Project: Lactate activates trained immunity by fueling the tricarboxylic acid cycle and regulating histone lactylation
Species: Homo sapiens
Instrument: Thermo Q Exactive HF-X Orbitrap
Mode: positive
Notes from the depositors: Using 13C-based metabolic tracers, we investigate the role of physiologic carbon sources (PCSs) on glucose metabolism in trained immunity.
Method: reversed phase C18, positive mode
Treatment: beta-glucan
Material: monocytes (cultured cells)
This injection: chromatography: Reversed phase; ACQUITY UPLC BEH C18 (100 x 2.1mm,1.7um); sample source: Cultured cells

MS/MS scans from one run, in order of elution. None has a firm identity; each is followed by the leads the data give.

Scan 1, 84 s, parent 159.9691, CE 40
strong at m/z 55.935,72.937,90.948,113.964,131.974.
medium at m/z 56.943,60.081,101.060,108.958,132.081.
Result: Likely inorganic or metal-containing ion. (p = 0.80)

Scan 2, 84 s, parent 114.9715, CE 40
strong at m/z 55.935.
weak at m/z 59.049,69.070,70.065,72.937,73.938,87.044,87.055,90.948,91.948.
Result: Likely inorganic or metal-containing ion. (p = 0.80) The spectrum may be mixed.

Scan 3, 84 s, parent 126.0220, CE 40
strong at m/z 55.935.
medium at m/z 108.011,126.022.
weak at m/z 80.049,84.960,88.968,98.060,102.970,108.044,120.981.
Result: Composition C2H8NO3S+; not identified further. Much of the strong signal is not assigned to this ion. The spectrum may be mixed.

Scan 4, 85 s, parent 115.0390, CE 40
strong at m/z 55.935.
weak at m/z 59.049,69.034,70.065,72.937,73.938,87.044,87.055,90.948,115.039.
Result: Tentative composition C5H7O3+. The call may need more than this one scan. Much of the strong signal is not assigned to this ion. The spectrum may be mixed.

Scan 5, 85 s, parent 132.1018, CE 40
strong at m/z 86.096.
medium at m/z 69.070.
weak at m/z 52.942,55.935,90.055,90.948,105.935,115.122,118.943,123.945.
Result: Peaks explained: 90.055 C3H8NO2+, 86.096 C5H12N+, 69.070 C5H9+. Tentatively Isoleucine, CCC(C)C(N)C(=O)O or a related isomer (C6H13NO2, [M+H]+). Likely class: Carboxylic acids and derivatives. (p = 0.52).
Chance of each structure for C6H13NO2 [M+H]+: Isoleucine, CCC(C)C(N)C(=O)O: 52% | Leucine, CC(C)CC(N)C(=O)O: 9% | Norleucine, CCCCC(N)C(=O)O: 3% | not listed: 36%

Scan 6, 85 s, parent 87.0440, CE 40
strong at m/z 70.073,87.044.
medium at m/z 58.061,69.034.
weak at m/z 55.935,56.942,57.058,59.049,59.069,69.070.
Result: Fragments: 69.034 C4H5O+, 59.049 C3H7O+. Likely formula C4H6O2 ([M+H]+, ion C4H7O2+). The spectrum may be mixed.

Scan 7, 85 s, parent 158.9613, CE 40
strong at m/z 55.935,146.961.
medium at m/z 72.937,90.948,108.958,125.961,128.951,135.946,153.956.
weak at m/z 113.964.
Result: Likely inorganic or metal-containing ion. (p = 0.80)

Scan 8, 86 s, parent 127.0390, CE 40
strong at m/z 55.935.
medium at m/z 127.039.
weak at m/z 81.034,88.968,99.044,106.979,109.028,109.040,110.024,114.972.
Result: Tentative composition C6H7O3+. Much of the strong signal is not assigned to this ion. The spectrum may be mixed.

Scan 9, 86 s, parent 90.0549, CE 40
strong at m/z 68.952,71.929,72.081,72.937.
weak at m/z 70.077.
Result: Composition C3H8NO2+; not identified further. May be an in-source fragment. Much of the strong signal is not assigned to this ion.

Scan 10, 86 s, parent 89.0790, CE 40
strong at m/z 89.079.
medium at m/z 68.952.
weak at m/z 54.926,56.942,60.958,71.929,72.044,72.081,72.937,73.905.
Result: No confident match or formula. The spectrum may be mixed.

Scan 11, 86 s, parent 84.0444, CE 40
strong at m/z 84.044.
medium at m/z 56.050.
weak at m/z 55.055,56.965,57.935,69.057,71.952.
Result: Likely formula C4H5NO ([M+H]+, ion C4H6NO+). (p = 0.86)

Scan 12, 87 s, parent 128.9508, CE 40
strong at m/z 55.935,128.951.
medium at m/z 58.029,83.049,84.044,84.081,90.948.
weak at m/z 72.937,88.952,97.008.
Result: Probably not a sample metabolite as such: iron adduct ion, FeC2H3NO2+. This scan alone may not settle the call. (p = 0.93)

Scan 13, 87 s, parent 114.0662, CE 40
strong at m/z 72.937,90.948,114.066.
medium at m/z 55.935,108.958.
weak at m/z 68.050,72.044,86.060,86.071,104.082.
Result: Composition C4H8N3O+; not identified further. Another ion of the same compound would help confirm this. Much of the strong signal is not assigned to this ion. The spectrum may be mixed.

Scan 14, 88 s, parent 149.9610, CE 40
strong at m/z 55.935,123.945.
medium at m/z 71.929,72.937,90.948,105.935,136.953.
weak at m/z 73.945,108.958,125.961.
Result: Likely inorganic or metal-containing ion. (p = 0.80)

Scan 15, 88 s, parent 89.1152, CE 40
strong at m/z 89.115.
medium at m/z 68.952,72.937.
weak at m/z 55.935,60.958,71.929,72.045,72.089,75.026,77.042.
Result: Precursor loses NH3 to 72.089.

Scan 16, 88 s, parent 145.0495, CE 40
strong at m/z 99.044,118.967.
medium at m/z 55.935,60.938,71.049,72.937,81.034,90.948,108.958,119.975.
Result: Peaks explained: 99.044 C5H7O2+, 81.034 C5H5O+, 71.049 C4H7O+. Composition C6H9O4+; not identified further. Much of the strong signal is not assigned to this ion.

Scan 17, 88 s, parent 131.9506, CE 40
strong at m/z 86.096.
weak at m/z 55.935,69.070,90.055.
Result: Likely inorganic or metal-containing ion. This scan alone may not settle the call. (p = 0.78) The spectrum may be mixed.

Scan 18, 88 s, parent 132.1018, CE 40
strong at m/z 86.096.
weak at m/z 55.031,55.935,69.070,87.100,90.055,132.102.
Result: Main product ions: 90.055 C3H8NO2+, 86.096 C5H12N+, 69.070 C5H9+. Tentatively Isoleucine, CCC(C)C(N)C(=O)O or a related isomer (C6H13NO2, [M+H]+). Likely class: Carboxylic acids and derivatives. (p = 0.53).
Chance of each structure for C6H13NO2 [M+H]+: Isoleucine, CCC(C)C(N)C(=O)O: 53% | Leucine, CC(C)CC(N)C(=O)O: 9% | Norleucine, CCCCC(N)C(=O)O: 3% | not listed: 35%

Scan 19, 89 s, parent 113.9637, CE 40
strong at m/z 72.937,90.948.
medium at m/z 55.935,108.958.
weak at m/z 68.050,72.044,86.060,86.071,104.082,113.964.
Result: Probably not a sample metabolite as such: iron adduct ion, FeC2H4NO+. (p = 0.97) The spectrum may be mixed.

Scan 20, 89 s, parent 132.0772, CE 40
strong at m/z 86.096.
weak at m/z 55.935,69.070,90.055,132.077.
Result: Composition C4H10N3O2+; not identified further. Much of the strong signal is not assigned to this ion. The spectrum may be mixed.

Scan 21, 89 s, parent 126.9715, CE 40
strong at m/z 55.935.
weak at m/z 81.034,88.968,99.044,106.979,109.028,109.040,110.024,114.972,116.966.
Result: Likely inorganic or metal-containing ion. (p = 0.80)

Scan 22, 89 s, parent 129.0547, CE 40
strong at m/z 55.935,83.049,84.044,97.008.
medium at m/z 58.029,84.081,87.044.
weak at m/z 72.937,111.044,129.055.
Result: Precursor loses CH2O2 to 83.049. The spectrum may be mixed.

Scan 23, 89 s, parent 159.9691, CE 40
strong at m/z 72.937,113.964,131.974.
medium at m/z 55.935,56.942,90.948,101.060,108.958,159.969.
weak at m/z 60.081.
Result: Likely inorganic or metal-containing ion. (p = 0.80)

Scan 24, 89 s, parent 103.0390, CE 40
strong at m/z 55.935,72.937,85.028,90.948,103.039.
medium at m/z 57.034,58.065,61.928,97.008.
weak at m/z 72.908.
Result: Fragment formulas: 85.028 C4H5O2+, 57.034 C3H5O+. Likely formula C4H6O3 ([M+H]+, ion C4H7O3+). Much of the strong signal is not assigned to this ion.

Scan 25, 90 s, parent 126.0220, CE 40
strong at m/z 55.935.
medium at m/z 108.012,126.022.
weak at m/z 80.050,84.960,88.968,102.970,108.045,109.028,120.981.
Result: Composition C2H8NO3S+; not identified further. Much of the strong signal is not assigned to this ion. The spectrum may be mixed.

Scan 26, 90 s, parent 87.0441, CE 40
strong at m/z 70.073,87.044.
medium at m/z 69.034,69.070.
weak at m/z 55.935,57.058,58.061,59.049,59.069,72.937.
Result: Fragments: 69.034 C4H5O+, 59.049 C3H7O+. Likely formula C4H6O2 ([M+H]+, ion C4H7O2+). The spectrum may be mixed.

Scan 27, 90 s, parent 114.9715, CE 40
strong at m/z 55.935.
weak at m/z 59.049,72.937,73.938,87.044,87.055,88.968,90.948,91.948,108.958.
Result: Likely inorganic or metal-containing ion. (p = 0.80)

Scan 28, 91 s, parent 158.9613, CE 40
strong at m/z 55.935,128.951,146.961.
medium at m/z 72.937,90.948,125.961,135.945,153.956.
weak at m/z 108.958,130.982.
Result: Likely inorganic or metal-containing ion. (p = 0.80)

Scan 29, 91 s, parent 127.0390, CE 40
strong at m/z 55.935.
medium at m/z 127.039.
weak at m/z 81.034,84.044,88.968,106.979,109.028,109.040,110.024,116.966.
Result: Tentative composition C6H7O3+. Much of the strong signal is not assigned to this ion. The spectrum may be mixed.

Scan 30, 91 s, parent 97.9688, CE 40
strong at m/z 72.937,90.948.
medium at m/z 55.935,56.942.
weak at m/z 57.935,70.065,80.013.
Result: Likely inorganic or metal-containing ion. (p = 0.80)
